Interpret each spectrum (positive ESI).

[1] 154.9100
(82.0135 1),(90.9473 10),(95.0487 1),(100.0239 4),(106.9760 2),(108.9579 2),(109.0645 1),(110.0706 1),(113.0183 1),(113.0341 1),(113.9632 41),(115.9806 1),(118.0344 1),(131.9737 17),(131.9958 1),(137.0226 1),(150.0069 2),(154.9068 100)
Reads as inorganic or metal-containing ion. RT = 0.7 min

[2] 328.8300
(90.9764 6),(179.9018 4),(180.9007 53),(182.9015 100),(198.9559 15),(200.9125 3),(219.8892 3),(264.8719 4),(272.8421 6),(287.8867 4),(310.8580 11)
Reads as inorganic or metal-containing ion. RT = 0.6 min

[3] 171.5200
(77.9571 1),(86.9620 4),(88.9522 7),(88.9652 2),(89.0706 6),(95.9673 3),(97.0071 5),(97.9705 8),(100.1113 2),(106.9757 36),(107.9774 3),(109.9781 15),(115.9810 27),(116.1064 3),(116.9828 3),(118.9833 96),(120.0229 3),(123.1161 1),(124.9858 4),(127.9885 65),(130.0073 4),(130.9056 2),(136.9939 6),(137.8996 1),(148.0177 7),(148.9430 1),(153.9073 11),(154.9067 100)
Reads as inorganic or metal-containing ion. RT = 0.7 min

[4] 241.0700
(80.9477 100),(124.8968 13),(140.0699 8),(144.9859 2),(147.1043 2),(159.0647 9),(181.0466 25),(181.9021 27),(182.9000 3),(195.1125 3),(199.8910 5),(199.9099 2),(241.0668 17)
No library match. No confident formula. Fragments with one fitting formula: 159.0647 C7H11O4+. RT = 0.6 min

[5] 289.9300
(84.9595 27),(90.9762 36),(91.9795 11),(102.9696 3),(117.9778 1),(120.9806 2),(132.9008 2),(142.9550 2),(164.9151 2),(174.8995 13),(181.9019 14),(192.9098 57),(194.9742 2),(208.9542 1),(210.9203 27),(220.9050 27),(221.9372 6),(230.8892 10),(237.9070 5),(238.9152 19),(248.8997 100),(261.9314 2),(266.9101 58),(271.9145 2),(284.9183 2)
Reads as inorganic or metal-containing ion. RT = 0.6 min

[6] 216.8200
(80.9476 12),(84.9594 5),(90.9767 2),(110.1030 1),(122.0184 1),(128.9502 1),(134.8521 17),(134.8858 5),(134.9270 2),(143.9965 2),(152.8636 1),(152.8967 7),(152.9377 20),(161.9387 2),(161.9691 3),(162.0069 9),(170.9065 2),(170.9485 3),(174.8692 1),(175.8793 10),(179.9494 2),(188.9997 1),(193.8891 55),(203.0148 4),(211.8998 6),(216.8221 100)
Reads as inorganic or metal-containing ion. RT = 0.7 min

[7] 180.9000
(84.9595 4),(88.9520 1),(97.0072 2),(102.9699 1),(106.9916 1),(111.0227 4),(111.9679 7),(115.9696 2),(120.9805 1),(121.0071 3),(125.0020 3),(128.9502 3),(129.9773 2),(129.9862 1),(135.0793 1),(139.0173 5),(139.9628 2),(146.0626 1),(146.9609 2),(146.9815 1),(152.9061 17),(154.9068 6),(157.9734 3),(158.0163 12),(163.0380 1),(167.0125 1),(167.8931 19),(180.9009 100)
Reads as inorganic or metal-containing ion. RT = 0.8 min

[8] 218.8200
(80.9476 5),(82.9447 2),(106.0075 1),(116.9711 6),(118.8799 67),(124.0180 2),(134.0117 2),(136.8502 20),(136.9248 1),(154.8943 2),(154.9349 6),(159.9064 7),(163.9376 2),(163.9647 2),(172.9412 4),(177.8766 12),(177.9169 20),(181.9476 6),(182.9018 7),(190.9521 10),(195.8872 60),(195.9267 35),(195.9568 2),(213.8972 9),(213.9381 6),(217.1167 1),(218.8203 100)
Reads as inorganic or metal-containing ion. RT = 0.7 min

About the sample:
Source given for the study: environmental samples
Mass spectrometer: Q Exactive
Study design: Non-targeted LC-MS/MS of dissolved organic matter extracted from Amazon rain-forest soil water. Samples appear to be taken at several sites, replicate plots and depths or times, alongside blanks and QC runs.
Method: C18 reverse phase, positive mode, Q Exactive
Extract: solid phase extraction (PPL), methanol
Material: soil dissolved organic matter
Data set: Soil DOM
Tags: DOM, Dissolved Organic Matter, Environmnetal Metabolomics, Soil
